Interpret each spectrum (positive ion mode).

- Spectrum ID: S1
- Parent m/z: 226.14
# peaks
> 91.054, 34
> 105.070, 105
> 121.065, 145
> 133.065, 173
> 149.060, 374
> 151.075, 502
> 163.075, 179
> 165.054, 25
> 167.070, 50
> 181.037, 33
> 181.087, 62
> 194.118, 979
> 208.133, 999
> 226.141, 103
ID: Formula: undetermined. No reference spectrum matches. Observed at 2.1 min.

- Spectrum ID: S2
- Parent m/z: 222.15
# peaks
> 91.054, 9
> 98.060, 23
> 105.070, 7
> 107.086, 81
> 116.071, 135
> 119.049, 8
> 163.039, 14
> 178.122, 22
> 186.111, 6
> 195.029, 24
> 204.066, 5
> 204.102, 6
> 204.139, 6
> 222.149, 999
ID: Fragments with one fitting formula: 116.071 C5H10NO2+, 107.086 C8H11+, 98.060 C5H8NO+, 91.054 C7H7+. Formula: undetermined. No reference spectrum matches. Observed at 1.4 min.

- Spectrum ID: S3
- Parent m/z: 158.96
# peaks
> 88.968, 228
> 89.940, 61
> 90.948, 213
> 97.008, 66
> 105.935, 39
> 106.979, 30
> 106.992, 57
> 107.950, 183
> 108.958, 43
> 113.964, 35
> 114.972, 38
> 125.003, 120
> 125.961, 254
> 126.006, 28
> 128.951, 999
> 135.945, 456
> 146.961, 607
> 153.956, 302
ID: Reads as inorganic or metal-containing ion. Confidence 0.80. Observed at 1.7 min.

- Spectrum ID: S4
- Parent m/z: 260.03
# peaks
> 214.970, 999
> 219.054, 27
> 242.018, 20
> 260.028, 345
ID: Reads as inorganic or metal-containing ion. Confidence 0.80. Observed at 2.1 min.

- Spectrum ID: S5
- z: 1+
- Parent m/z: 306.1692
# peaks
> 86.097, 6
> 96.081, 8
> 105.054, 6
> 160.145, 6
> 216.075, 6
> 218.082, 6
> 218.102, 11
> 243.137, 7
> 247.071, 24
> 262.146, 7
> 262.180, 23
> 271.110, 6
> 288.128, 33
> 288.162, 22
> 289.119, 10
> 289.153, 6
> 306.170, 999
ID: Fragments with one fitting formula: 160.145 C7H18N3O+, 96.081 C6H10N+, 86.097 C5H12N+. Possible markers: 86.097 (leucine or isoleucine immonium). Formula: undetermined. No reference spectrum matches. Observed at 2.1 min.

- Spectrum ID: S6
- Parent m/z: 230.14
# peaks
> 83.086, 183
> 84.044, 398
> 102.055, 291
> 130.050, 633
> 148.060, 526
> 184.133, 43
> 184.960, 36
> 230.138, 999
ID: Fragments with one fitting formula: 130.050 C5H8NO3+, 102.055 C4H8NO2+, 84.044 C4H6NO+, 83.086 C6H11+. Possible markers: 84.044 (glutamate or glutamine fragment). Formula: undetermined. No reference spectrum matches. Observed at 1.9 min.

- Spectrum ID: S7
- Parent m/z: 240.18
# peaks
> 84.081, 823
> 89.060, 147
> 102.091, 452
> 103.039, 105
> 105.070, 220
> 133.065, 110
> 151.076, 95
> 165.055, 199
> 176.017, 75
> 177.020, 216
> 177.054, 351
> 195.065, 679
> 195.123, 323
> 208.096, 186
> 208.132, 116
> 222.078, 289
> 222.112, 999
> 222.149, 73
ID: Fragments with one fitting formula: 84.081 C5H10N+. Possible markers: 84.081 (lysine or pipecolate immonium). Formula: undetermined. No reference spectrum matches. Observed at 2.0 min.

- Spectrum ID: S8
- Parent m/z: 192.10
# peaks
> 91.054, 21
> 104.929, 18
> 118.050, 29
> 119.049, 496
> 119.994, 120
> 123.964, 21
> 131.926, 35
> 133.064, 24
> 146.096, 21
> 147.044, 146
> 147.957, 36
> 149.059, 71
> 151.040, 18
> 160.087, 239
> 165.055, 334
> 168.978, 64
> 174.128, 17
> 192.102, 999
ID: Fragments with one fitting formula: 160.087 C9H10N3+, 118.050 C4H8NO3+. Formula: undetermined. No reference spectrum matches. Observed at 1.8 min.

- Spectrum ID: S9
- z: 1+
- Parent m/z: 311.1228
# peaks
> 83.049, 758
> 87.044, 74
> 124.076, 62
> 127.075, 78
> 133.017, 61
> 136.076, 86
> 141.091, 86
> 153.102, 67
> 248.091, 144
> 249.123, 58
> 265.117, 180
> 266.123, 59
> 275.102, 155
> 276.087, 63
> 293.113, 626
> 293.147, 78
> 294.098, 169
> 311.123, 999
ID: Fragments with one fitting formula: 153.102 C8H13N2O+, 136.076 C8H10NO+, 127.075 C7H11O2+, 124.076 C7H10NO+, 87.044 C4H7O2+, 83.049 C5H7O+. Formula: undetermined. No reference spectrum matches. Observed at 1.8 min.

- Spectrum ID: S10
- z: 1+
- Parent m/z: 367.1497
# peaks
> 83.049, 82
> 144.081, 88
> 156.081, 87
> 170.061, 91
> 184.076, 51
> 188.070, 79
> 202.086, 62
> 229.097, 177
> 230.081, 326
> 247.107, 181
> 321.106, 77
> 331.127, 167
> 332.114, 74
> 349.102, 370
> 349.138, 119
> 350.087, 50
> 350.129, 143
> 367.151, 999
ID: Fragments with one fitting formula: 156.081 C11H10N+, 144.081 C10H10N+, 83.049 C5H7O+. Formula: undetermined. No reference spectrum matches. Observed at 1.6 min.

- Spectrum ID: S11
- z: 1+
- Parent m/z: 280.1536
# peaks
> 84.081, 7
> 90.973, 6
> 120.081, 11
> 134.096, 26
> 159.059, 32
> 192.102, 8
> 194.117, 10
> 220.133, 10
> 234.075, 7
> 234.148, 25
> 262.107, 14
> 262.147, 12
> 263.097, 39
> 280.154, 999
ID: Fragments with one fitting formula: 134.096 C9H12N+, 120.081 C8H10N+, 84.081 C5H10N+. Possible markers: 120.081 (phenylalanine immonium), 84.081 (lysine or pipecolate immonium). Formula: undetermined. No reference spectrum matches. Observed at 1.9 min.

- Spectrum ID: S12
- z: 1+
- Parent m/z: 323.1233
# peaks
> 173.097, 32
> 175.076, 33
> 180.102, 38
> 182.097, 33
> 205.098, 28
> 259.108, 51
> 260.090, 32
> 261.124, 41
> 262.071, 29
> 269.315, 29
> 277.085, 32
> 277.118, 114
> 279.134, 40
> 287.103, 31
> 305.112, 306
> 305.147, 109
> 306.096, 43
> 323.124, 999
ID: Formula: undetermined. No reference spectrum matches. Observed at 1.8 min.

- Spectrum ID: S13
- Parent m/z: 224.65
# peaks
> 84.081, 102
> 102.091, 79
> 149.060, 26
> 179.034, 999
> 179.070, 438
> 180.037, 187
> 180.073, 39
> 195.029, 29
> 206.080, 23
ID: Formula: undetermined. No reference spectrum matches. Observed at 2.1 min.

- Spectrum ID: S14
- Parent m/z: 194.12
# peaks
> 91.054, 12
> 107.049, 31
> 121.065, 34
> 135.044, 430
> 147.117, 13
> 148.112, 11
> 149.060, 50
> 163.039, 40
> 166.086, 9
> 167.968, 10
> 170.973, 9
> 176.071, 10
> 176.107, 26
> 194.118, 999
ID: Formula: undetermined. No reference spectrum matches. Observed at 2.0 min.

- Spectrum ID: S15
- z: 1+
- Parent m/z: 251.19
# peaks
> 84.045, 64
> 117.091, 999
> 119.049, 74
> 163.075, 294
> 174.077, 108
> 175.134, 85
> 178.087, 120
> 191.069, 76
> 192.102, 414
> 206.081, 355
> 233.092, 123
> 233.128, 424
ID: Formula: undetermined. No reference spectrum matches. Observed at 1.4 min.

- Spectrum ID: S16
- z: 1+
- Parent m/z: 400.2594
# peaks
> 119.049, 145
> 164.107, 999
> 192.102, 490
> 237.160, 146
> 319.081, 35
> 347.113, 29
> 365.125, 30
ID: Fragments with one fitting formula: 164.107 C10H14NO+. Formula: undetermined. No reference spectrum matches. Observed at 2.1 min.

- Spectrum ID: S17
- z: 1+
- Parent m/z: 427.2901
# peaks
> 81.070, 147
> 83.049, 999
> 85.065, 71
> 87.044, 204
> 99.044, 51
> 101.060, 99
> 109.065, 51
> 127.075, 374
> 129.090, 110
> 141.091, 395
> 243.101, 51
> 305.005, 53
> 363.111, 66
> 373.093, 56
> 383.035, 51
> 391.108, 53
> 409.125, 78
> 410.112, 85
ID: Fragments with one fitting formula: 141.091 C8H13O2+, 109.065 C7H9O+, 101.060 C5H9O2+, 99.044 C5H7O2+, 87.044 C4H7O2+, 85.065 C5H9O+, 83.049 C5H7O+, 81.070 C6H9+. Formula: undetermined. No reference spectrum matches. Observed at 1.6 min.

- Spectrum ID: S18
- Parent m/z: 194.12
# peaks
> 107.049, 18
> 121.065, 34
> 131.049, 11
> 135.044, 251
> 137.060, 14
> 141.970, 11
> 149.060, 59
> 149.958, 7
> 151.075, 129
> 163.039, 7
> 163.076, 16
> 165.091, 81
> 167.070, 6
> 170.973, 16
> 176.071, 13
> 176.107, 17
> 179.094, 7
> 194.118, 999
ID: Formula: undetermined. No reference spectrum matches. Observed at 1.5 min.

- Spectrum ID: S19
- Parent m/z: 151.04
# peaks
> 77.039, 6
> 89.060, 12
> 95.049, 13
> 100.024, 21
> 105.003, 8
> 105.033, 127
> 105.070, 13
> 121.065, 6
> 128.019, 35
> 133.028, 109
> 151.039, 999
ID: Fragments with one fitting formula: 95.049 C6H7O+, 89.060 C4H9O2+. Formula: undetermined. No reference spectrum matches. Observed at 1.8 min.

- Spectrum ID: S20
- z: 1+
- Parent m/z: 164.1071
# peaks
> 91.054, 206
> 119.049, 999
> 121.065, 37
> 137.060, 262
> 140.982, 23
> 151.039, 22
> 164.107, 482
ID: Fragments with one fitting formula: 91.054 C7H7+. Possible markers: 91.054 (benzyl or tropylium). Formula: undetermined. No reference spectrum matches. Observed at 1.5 min.

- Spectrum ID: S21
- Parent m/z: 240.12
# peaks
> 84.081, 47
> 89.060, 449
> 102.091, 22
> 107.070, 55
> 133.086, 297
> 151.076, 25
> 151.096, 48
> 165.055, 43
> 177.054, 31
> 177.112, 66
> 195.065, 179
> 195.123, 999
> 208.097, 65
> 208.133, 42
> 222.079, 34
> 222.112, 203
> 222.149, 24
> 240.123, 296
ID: Fragments with one fitting formula: 133.086 C6H13O3+, 107.070 C4H11O3+, 89.060 C4H9O2+. Possible markers: 133.086 (polyethylene glycol unit), 89.060 (polyethylene glycol unit). Formula: undetermined. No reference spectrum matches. Observed at 1.9 min.

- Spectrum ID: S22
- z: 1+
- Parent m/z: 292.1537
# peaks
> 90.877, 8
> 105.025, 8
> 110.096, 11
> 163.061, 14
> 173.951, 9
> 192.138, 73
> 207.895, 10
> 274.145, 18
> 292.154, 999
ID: Fragments with one fitting formula: 110.096 C7H12N+. Formula: undetermined. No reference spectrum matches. Observed at 1.6 min.

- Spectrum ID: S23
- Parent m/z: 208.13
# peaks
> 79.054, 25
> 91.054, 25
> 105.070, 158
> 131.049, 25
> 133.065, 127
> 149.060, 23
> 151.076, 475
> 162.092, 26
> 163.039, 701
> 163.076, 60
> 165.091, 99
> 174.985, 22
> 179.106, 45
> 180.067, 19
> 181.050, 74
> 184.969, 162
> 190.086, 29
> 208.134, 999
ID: Formula: undetermined. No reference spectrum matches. Observed at 1.5 min.

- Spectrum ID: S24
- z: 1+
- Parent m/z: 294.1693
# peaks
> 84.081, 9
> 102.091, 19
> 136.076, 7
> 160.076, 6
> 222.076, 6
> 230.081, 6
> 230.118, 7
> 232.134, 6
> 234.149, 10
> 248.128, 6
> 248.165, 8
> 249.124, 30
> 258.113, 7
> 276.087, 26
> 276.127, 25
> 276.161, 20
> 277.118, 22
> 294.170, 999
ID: Fragments with one fitting formula: 136.076 C8H10NO+, 102.091 C5H12NO+, 84.081 C5H10N+. Possible markers: 136.076 (tyrosine immonium), 84.081 (lysine or pipecolate immonium). Formula: undetermined. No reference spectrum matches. Observed at 2.1 min.

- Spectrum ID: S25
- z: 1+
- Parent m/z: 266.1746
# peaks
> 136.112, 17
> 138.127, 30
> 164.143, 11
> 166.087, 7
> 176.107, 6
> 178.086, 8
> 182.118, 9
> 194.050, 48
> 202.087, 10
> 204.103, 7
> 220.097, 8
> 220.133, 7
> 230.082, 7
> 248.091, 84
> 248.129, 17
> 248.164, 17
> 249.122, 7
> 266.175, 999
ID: Fragments with one fitting formula: 166.087 C9H12NO2+, 164.143 C11H18N+, 138.127 C9H16N+, 136.112 C9H14N+. Formula: undetermined. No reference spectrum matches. Observed at 1.9 min.

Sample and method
Source given for the study: environmental samples
MS platform: Q Exactive
Preparation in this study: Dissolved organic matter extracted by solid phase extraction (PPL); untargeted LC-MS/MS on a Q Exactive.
Setting: coral reef incubation experiment
Extract: solid phase extraction PPL
Material: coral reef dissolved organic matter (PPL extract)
Study: Coral reef DOM - REACTOME Hawaii 2017
Keywords: Coral, Incubation, Marine DOM
